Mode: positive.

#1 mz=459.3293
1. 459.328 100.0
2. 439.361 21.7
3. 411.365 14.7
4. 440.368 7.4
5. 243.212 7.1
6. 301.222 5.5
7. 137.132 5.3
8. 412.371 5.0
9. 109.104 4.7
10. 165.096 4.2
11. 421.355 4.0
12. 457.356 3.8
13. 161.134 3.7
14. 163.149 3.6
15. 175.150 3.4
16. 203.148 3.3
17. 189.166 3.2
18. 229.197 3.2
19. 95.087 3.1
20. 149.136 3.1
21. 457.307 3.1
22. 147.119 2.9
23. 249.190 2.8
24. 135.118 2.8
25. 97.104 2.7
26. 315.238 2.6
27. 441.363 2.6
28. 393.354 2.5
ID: Fragments with one fitting formula: 163.149 C12H19+, 137.132 C10H17+. Formula: undetermined. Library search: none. It comes off at 9.0 min.

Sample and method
Organism: Homo sapiens
MS platform: maXis
Preparation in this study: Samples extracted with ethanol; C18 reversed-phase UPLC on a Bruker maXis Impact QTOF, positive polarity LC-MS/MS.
Material: feces
Clinical group: healthy late preterm infant
Method: C18 RP-UPLC maXis Impact positive mode
Tags: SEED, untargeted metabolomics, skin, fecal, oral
